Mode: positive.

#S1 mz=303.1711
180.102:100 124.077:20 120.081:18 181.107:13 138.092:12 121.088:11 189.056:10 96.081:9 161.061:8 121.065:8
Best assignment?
Likely formula C17H22N2O3 ([M+H]+, ion C17H23N2O3+). Estimated probability 0.84. Observed at 228 s.
Annotated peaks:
  96.081: C6H10N+
  120.081: C8H10N+ loss of C9H13NO3
  121.065: C8H9O+ loss of C9H14N2O2
  121.088: C8H11N+•
  124.077: C7H10NO+ loss of C10H13NO2
  138.092: C8H12NO+ loss of C9H11NO2
  180.102: C10H14NO2+ loss of C7H9NO

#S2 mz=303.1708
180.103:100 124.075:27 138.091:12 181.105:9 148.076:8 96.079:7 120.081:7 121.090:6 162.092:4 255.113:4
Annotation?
Tentative composition C17H23N2O3+. Estimated probability 0.53. Observed at 230 s.
Annotated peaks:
  120.081: C8H10N+ loss of C9H13NO3
  124.075: C7H10NO+ loss of C10H13NO2
  138.091: C8H12NO+ loss of C9H11NO2
  148.076: C9H10NO+ loss of C8H13NO2
  162.092: C10H12NO+ loss of C7H11NO2
  180.103: C10H14NO2+ loss of C7H9NO
  255.113: C15H15N2O2+ loss of C2H8O

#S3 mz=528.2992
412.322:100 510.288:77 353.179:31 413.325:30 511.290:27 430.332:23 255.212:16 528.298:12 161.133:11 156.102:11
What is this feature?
Likely formula C27H45NO7S ([M+H]+, ion C27H46NO7S+). Estimated probability 0.93. Observed at 233 s.
Annotated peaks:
  156.102: C8H14NO2+
  161.133: C12H17+
  255.212: C19H27+
  353.179: C19H29O4S+ loss of C8H17NO3
  430.332: C27H44NO3+ loss of H2O4S
  510.288: C27H44NO6S+ loss of H2O
  528.298: C27H46NO7S+ precursor

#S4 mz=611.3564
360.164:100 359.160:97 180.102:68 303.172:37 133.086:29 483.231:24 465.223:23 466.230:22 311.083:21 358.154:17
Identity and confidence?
Low-mass fragments fit 133.086 C6H13O3+. Often a marker: 133.086 (polyethylene glycol unit); isomers are possible. Observed at 235 s.

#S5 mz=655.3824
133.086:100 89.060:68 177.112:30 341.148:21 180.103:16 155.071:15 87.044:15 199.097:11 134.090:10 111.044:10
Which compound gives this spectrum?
Low-mass fragments fit 155.071 C8H11O3+, 133.086 C6H13O3+, 111.044 C6H7O2+, 89.060 C4H9O2+, 87.044 C4H7O2+. Often a marker: 133.086 (polyethylene glycol unit), 89.060 (polyethylene glycol unit); isomers are possible. Tentative formulas, best first: C33H55N2O11+ (score 0.09, explains 85%). Observed at 238 s.

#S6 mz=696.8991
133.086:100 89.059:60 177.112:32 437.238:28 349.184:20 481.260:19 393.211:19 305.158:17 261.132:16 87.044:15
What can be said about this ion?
Low-mass fragments fit 133.086 C6H13O3+, 89.059 C4H9O2+, 87.044 C4H7O2+. Often a marker: 133.086 (polyethylene glycol unit), 89.059 (polyethylene glycol unit); isomers are possible. Observed at 240 s.

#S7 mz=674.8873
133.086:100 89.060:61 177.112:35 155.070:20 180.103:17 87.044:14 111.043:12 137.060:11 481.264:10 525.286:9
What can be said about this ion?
Low-mass fragments fit 137.060 C8H9O2+, 133.086 C6H13O3+, 89.060 C4H9O2+, 87.044 C4H7O2+. Often a marker: 133.086 (polyethylene glycol unit), 89.060 (polyethylene glycol unit); isomers are possible. Observed at 241 s.

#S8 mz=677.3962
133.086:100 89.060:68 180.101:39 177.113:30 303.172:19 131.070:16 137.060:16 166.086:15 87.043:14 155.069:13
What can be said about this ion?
Low-mass fragments fit 89.060 C4H9O2+. Often a marker: 89.060 (polyethylene glycol unit); isomers are possible. Observed at 242 s.

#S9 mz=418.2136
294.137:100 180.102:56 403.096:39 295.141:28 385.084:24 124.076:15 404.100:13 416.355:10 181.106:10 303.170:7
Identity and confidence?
Low-mass fragments fit 124.076 C7H10NO+. Observed at 244 s.

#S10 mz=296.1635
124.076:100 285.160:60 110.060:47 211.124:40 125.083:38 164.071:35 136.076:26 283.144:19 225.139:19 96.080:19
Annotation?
Low-mass fragments fit 136.076 C8H10NO+, 124.076 C7H10NO+, 110.060 C6H8NO+, 96.080 C6H10N+. Often a marker: 136.076 (tyrosine immonium); isomers are possible. Observed at 247 s.

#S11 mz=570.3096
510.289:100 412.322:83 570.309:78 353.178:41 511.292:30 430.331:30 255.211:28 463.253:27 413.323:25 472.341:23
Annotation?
Likely formula C29H47NO8S ([M+H]+, ion C29H48NO8S+). Estimated probability 0.90. Observed at 251 s.
Annotated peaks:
  255.211: C19H27+
  353.178: C19H29O4S+
  412.322: C27H42NO2+ loss of C2H6O6S
  430.331: C27H44NO3+ loss of C2H4O5S
  463.253: C26H39O5S+ loss of C3H9NO3
  472.341: C29H46NO4+ loss of H2O4S
  510.289: C27H44NO6S+ loss of C2H4O2
  570.309: C29H48NO8S+ precursor

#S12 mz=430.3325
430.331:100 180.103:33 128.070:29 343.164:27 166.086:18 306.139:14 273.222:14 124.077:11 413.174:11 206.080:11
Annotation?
The ion is C27H44NO3+. Observed at 257 s.

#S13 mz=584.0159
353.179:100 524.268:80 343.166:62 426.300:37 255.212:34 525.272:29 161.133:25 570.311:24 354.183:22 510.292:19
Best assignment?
Low-mass fragments fit 161.133 C12H17+. Observed at 257 s.

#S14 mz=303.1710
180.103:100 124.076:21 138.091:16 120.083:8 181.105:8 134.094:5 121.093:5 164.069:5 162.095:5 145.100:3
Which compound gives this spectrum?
Tentative composition C17H23N2O3+. Estimated probability 0.53. Observed at 261 s.
Annotated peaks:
  124.076: C7H10NO+ loss of C10H13NO2
  138.091: C8H12NO+ loss of C9H11NO2
  180.103: C10H14NO2+ loss of C7H9NO

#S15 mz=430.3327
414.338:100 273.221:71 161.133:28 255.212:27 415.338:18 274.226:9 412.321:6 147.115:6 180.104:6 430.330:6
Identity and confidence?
The ion is C27H44NO3+. Observed at 265 s.

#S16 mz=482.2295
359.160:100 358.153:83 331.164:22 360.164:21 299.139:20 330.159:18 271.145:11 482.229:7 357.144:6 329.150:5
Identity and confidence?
Likely formula C26H31N3O6 ([M+H]+, ion C26H32N3O6+). Estimated probability 0.78. Observed at 266 s.
Annotated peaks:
  271.145: C16H19N2O2+
  299.139: C17H19N2O3+ loss of C9H13NO3
  329.150: C18H21N2O4+ loss of C8H11NO2
  330.159: C18H22N2O4+•
  357.144: C19H21N2O5+ loss of C7H11NO
  358.153: C19H22N2O5+•
  359.160: C19H23N2O5+ loss of C7H9NO
  482.229: C26H32N3O6+ precursor

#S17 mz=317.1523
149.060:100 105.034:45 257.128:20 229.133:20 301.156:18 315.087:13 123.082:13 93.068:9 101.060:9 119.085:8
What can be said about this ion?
Low-mass fragments fit 119.085 C9H11+, 101.060 C5H9O2+. Observed at 267 s.

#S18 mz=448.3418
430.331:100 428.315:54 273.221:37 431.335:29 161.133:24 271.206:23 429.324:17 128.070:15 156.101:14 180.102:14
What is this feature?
The ion is C27H46NO4+. A better scan would help confirm this. Estimated probability 0.93. Observed at 267 s.
Annotated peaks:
  128.070: C6H10NO2+
  156.101: C8H14NO2+
  161.133: C12H17+
  180.102: C10H14NO2+
  271.206: C19H27O+ loss of C8H19NO3
  273.221: C19H29O+ loss of C8H17NO3
  429.324: C27H43NO3+•
  430.331: C27H44NO3+ loss of H2O

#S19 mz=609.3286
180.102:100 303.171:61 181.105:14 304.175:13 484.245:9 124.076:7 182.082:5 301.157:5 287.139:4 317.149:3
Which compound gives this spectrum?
Likely formula C33H44N4O7 ([M+H]+, ion C33H45N4O7+). Class: Tetrapyrroles and derivatives. Estimated probability 0.87. Observed at 268 s.
Annotated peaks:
  124.076: C7H10NO+
  180.102: C10H14NO2+
  182.082: C9H12NO3+
  287.139: C16H19N2O3+
  303.171: C17H23N2O3+
  484.245: C26H34N3O6+ loss of C7H11NO
Candidates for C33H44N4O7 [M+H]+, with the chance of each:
  CCC1=C(C)C(Cc2[nH]c(Cc3[nH]c(CC4NC(=O)C(C)=C4CCO)c(C)c3CCC(=O)O)c(CCC(=O)O)c2C)NC1=O (0.30)
  CC=C1C(=O)NC(Cc2[nH]c(Cc3[nH]c(=CC4NC(=O)C(C)C4CC)c(=CO)c3CCC(=O)O)c(CCC(=O)O)c2C)C1C (0.04)
  CCC1C(=O)NC(Cc2[nH]c(Cc3[nH]c(C=C4NC(=O)C(C)C4CC)c(C)c3CCC(=O)O)c(CCC(=O)O)c2C)C1=CO (0.04)
  other (0.62)

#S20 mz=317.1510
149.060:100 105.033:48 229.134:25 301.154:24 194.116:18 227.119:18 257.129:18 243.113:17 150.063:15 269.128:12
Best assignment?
Tentative composition C17H21N2O4+. A better scan would help confirm this. Estimated probability 0.83. Observed at 268 s.
Annotated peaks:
  105.033: C7H5O+
  149.060: C9H9O2+ loss of C8H12N2O2
  227.119: C14H15N2O+ loss of C3H6O3
  229.134: C14H17N2O+ loss of C3H4O3
  243.113: C14H15N2O2+ loss of C3H6O2
  257.129: C15H17N2O2+ loss of C2H4O2
  269.128: C16H17N2O2+ loss of CH4O2

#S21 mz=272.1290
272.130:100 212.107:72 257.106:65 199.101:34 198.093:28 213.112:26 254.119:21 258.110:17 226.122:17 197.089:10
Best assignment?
The ion is C16H18NO3+. A better scan would help confirm this. Observed at 269 s.

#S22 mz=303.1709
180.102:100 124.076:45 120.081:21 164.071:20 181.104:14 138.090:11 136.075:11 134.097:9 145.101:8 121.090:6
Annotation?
Tentative composition C17H23N2O3+. Possibly formed in the source. Estimated probability 0.74. Observed at 271 s.
Annotated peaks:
  120.081: C8H10N+ loss of C9H13NO3
  124.076: C7H10NO+ loss of C10H13NO2
  134.097: C9H12N+ loss of C8H11NO3
  136.075: C8H10NO+ loss of C9H13NO2
  145.101: C11H13+ loss of C6H10N2O3
  164.071: C9H10NO2+ loss of C8H13NO
  180.102: C10H14NO2+ loss of C7H9NO

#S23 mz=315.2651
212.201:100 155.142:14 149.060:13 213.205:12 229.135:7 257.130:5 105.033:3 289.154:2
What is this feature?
Tentatively 2-[3-(decanoylamino)propyl-dimethylazaniumyl]acetate, CCCCCCCCCC(=O)NCCC[N+](C)(C)CC(=O)[O-] (C17H34N2O3, [M+H]+). Estimated probability 0.51. Observed at 272 s.
Annotated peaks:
  149.060: C9H9O2+ loss of C8H26N2O
  155.142: C10H19O+ loss of C7H16N2O2
  212.201: C13H26NO+ loss of C4H9NO2
Candidates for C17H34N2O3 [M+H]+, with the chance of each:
  2-[3-(decanoylamino)propyl-dimethylazaniumyl]acetate, CCCCCCCCCC(=O)NCCC[N+](C)(C)CC(=O)[O-] (0.51)
  other (0.49)

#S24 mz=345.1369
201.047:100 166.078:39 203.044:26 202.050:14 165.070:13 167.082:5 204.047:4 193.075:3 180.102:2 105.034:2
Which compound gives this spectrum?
[M+H]+ of C19H21ClN2O2, probably De(carboxymethoxy) cetirizine acetic acid, O=C(O)CN1CCN(C(c2ccccc2)c2ccc(Cl)cc2)CC1. Estimated probability 0.78. Observed at 274 s.
Annotated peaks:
  165.070: C13H9+ loss of C6H13ClN2O2
  166.078: C13H10+•
  201.047: C13H10Cl+ (piece *C(c1ccccc1)c1ccc(Cl)cc1)
Candidates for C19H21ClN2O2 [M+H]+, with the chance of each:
  De(carboxymethoxy) cetirizine acetic acid, O=C(O)CN1CCN(C(c2ccccc2)c2ccc(Cl)cc2)CC1 (0.78)
  other (0.22)

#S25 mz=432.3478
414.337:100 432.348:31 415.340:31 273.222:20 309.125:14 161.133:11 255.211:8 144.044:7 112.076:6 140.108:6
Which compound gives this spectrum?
[M+H]+ of C27H45NO3; a weak lead is CC1CNC2C(C)C3C(CC4C5CCC6CC(O)CCC6(C)C5CCC43C)OC2(O)C1 or something close to it. Estimated probability 0.50. Observed at 275 s.
Annotated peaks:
  112.076: C6H10NO+
  140.108: C8H14NO+
  144.044: C9H6NO+
  161.133: C12H17+
  255.211: C19H27+ loss of C8H19NO3
  273.222: C19H29O+ loss of C8H17NO2
  414.337: C27H44NO2+ loss of H2O
  432.348: C27H46NO3+ precursor
Candidates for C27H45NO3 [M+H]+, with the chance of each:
  CC1CNC2C(C)C3C(CC4C5CCC6CC(O)CCC6(C)C5CCC43C)OC2(O)C1 (0.35)
  CC1CNC2(CC1O)OC1CC3C4CCC5CC(O)CCC5(C)C4CCC3(C)C1C2C (0.06)
  Peimine, CC1CCC2N(C1)CC1C3CC4C(CC(O)C5CC(O)CCC54C)C3CCC1C2(C)O (0.03)
  other (0.56)

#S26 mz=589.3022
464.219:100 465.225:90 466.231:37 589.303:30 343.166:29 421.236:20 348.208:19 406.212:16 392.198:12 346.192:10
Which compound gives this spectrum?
Likely formula C33H40N4O6 ([M+H]+, ion C33H41N4O6+). Estimated probability 0.87. Observed at 278 s.
Annotated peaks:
  343.166: C19H23N2O4+
  346.192: C22H24N3O+
  348.208: C22H26N3O+
  392.198: C23H26N3O3+ loss of C10H15NO3
  406.212: C24H28N3O3+ loss of C9H13NO3
  464.219: C26H30N3O5+ loss of C7H11NO
  465.225: C26H31N3O5+•
  589.303: C33H41N4O6+ precursor
Candidates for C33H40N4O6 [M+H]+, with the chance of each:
  CC=C1C(=CC2=NC(=Cc3[nH]c(CC4NC(=O)C(CC)=C4C)c(C)c3CCC(=O)O)C(CCC(=O)O)=C2C)NC(=O)C1C (in silico) (0.13)
  other (0.87)

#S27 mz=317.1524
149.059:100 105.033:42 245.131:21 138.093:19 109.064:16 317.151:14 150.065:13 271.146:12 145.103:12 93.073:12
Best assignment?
Losses from the precursor: CH2O2 to 271.146. Observed at 283 s.

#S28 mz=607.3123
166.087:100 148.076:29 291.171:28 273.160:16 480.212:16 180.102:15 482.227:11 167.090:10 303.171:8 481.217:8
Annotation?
Likely formula C33H42N4O7 ([M+H]+, ion C33H43N4O7+). Estimated probability 0.70. Observed at 286 s.
Annotated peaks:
  148.076: C9H10NO+
  166.087: C9H12NO2+
  180.102: C10H14NO2+
  273.160: C16H21N2O2+
  291.171: C16H23N2O3+
  303.171: C17H23N2O3+
  480.212: C26H30N3O6+ loss of C7H13NO
  482.227: C26H32N3O6+ loss of C7H11NO

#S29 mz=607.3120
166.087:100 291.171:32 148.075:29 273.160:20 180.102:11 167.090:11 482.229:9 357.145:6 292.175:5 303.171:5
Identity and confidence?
Likely formula C33H42N4O7 ([M+H]+, ion C33H43N4O7+). Class: Tetrapyrroles and derivatives. Estimated probability 0.72. Observed at 287 s.
Annotated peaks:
  148.075: C9H10NO+
  166.087: C9H12NO2+
  180.102: C10H14NO2+
  273.160: C16H21N2O2+
  291.171: C16H23N2O3+
  303.171: C17H23N2O3+
  357.145: C19H21N2O5+
  482.229: C26H32N3O6+ loss of C7H11NO

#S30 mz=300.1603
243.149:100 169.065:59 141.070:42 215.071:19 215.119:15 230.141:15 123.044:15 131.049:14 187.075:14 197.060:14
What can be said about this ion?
Tentative composition C18H22NO3+. Estimated probability 0.69. Observed at 291 s.
Annotated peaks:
  123.044: C7H7O2+ loss of C11H15NO
  131.049: C9H7O+ loss of C9H15NO2
  141.070: C11H9+ loss of C7H13NO3
  169.065: C12H9O+ loss of C6H13NO2
  187.075: C12H11O2+ loss of C6H11NO
  197.060: C13H9O2+ loss of C5H13NO
  215.071: C13H11O3+ loss of C5H11N

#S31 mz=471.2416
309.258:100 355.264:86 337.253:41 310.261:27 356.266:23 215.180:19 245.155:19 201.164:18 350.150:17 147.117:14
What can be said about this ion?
Likely formula C24H38O7S ([M+H]+, ion C24H39O7S+). Observed at 294 s.

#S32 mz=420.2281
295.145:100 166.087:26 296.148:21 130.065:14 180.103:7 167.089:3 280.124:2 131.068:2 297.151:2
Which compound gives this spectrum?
Tentative composition C25H30N3O3+. Estimated probability 0.61. Observed at 305 s.
Annotated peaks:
  130.065: C9H8N+
  166.087: C9H12NO2+
  180.103: C10H14NO2+
  295.145: C18H19N2O2+ loss of C7H11NO

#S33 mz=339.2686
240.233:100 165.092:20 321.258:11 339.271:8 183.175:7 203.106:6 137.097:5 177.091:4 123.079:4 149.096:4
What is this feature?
Losses from the precursor: H2O to 321.258. Low-mass fragments fit 137.097 C9H13O+. Observed at 314 s.

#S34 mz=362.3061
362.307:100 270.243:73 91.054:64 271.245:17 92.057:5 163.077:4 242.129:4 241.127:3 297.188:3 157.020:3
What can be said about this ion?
[M]+ of C23H40NO2; a weak lead is C[N+](C)(CCCCCCCCCCCCCC(=O)O)Cc1ccccc1 or something close to it. Estimated probability 0.59. Observed at 315 s.
Annotated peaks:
  91.054: C7H7+
  270.243: C16H32NO2+ loss of C7H8
  362.307: C23H40NO2+ precursor
Candidates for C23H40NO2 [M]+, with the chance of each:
  C[N+](C)(CCCCCCCCCCCCCC(=O)O)Cc1ccccc1 (0.59)
  Benzyl-(1-ethoxycarbonyl-undecyl)-dimethyl-ammonium, CCCCCCCCCCC(C(=O)OCC)[N+](C)(C)Cc1ccccc1 (0.03)
  other (0.38)

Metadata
Source: Homo sapiens
Acquired on: maXis
Preparation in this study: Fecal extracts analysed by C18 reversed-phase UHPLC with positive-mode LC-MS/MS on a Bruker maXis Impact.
Treatment: ketone supplementation with ketogenic diet
Time: post supplementation
Material: feces
Method: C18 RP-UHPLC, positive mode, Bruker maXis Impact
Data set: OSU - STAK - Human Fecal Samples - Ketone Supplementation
